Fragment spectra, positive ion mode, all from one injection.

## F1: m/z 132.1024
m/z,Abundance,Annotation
132.102,89,C6H14NO2+ precursor
109.087,7,
109.073,4,
100.012,10,
98.077,8,
87.102,9,
86.096,100,C5H12N+ (CH2O2 lost)
81.939,11,
ID: Tentatively Leucine, CC(C)CC(N)C(=O)O or a related isomer (C6H13NO2, [M+H]+). Likely class: Carboxylic acids and derivatives. This scan alone may not settle the call. RT 9.0 min.
Ranked candidates for C6H13NO2 [M+H]+: 67% Leucine, CC(C)CC(N)C(=O)O | 4% Isoleucine, CCC(C)C(N)C(=O)O | 29% other

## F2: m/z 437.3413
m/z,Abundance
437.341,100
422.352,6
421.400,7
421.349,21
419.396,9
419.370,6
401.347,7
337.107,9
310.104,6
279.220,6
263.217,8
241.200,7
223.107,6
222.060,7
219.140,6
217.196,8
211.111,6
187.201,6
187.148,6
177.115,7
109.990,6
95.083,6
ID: Best ion formula, uncertain: C30H45O2+. RT 8.1 min.

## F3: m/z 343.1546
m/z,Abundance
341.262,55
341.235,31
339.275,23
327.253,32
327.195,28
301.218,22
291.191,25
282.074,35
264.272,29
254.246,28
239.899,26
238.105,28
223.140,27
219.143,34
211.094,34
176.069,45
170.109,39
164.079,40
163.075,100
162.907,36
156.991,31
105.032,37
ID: Likely formula C20H22O5 ([M+H]+, ion C20H23O5+). Some main peaks are unassigned, so the spectrum may be mixed. RT 8.6 min.

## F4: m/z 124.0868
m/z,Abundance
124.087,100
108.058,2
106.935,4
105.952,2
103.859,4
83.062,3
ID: Best ion formula, uncertain: C6H10N3+. RT 9.2 min.

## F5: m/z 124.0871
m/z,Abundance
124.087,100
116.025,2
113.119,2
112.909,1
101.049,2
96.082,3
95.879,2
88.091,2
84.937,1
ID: Best ion formula, uncertain: C6H10N3+. RT 8.6 min.

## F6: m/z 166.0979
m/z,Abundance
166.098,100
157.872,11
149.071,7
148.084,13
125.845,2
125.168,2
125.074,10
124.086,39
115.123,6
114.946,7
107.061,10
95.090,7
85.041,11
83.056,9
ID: Likely formula C8H11N3O ([M+H]+, ion C8H12N3O+). RT 9.0 min.

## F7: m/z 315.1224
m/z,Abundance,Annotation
313.287,4,
313.236,10,
299.182,10,
281.180,12,
281.157,11,
277.224,12,
272.978,8,
260.211,11,
251.092,12,C13H15O5+ (C5H4 lost)
245.153,10,
242.198,9,
225.032,10,
200.864,10,
195.107,12,
175.031,12,
163.079,11,
149.925,5,
149.061,100,C9H9O2+
116.864,5,
108.909,14,
105.033,20,C7H5O+
ID: Tentatively Diethylene glycol dibenzoate, O=C(OCCOCCOC(=O)c1ccccc1)c1ccccc1 (C18H18O5, [M+H]+). RT 9.1 min.
Ranked candidates for C18H18O5 [M+H]+: 62% Diethylene glycol dibenzoate, O=C(OCCOCCOC(=O)c1ccccc1)c1ccccc1 | 38% other

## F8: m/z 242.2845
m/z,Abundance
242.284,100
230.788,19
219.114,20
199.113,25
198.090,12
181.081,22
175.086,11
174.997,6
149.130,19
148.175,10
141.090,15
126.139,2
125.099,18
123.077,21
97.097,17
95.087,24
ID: Best ion formula, uncertain: C16H36N+. RT 8.5 min.

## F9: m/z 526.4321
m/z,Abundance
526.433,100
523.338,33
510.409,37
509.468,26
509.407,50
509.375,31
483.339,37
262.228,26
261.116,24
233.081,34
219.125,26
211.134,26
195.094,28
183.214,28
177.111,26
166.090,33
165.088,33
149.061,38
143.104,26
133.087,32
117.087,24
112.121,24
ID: Best ion formula, uncertain: C27H60NO8+. The call may need more than this one scan. Some main peaks are unassigned, so the spectrum may be mixed. RT 8.1 min.

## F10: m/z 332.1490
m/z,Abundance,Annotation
330.194,4,
317.049,4,
309.174,4,
301.687,2,
297.195,3,
295.187,4,
257.113,3,
230.163,4,
191.103,4,
174.096,3,
151.928,2,
151.154,3,
150.090,4,
150.062,34,
149.106,2,
149.060,100,C9H9O2+
134.102,5,
133.096,3,
113.133,4,C8H17+
106.030,3,
105.035,20,
77.074,4,
ID: Best ion formula, uncertain: C18H22NO5+. This scan alone may not settle the call. RT 8.4 min.

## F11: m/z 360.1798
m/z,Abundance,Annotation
345.158,6,
343.150,6,
343.005,6,
341.662,7,
325.210,6,
323.223,6,
275.186,7,
267.118,6,
261.119,8,
225.110,6,
221.120,7,
213.094,7,
198.110,6,
181.124,7,
165.081,7,
164.080,26,
163.115,7,
163.075,100,C10H11O2+
153.874,8,
143.106,7,C8H15O2+
106.033,7,
105.033,33,C7H5O+
ID: Best ion formula, uncertain: C20H26NO5+. Likely class: Benzene and substituted derivatives. RT 9.4 min.

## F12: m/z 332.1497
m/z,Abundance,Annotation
315.123,5,C18H19O5+ (NH3 lost)
313.305,3,
307.219,3,
233.228,3,
233.073,4,
216.199,3,
155.109,3,
152.099,5,
151.132,4,
151.099,4,
151.063,3,
150.063,9,
149.060,100,C9H9O2+
149.035,3,
121.039,4,
121.011,3,
119.979,3,
109.100,3,
109.075,5,
105.033,12,C7H5O+
90.978,3,
89.060,5,
ID: Best ion formula, uncertain: C18H22NO5+. Another ion of the same compound would help confirm this. RT 8.9 min.

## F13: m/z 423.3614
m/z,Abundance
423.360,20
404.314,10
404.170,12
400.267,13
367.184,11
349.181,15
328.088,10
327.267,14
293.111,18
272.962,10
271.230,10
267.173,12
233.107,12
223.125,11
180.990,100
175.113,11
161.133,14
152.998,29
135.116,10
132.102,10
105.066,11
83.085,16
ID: Best ion formula, uncertain: C30H47O+. This scan alone may not settle the call. Some main peaks are unassigned, so the spectrum may be mixed. RT 8.5 min.

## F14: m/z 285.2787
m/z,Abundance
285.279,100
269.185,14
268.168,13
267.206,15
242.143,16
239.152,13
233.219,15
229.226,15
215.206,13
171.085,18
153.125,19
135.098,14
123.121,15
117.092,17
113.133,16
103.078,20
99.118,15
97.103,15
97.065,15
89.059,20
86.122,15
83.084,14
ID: Best ion formula, uncertain: C18H37O2+. Some main peaks are unassigned, so the spectrum may be mixed. RT 8.3 min.

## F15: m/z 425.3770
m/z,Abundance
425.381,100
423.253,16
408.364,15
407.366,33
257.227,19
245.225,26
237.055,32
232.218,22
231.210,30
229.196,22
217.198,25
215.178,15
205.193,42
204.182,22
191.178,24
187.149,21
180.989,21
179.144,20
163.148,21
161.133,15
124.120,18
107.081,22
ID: Best ion formula, uncertain: C30H49O+. RT 8.2 min.

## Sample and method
Species: Homo sapiens
Acquired on: maXis
Study design: Skin and surface swab metabolomics of surfers sampled, covering body sites and the surfboard. The design compares body site and surfboard across volunteers.
Preparation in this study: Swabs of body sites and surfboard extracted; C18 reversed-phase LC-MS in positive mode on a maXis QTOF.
Sample metadata: material: skin swab: Mouth; method: C18 reversed phase, positive mode, maXis
Project: Surferbiome Ireland
Accession: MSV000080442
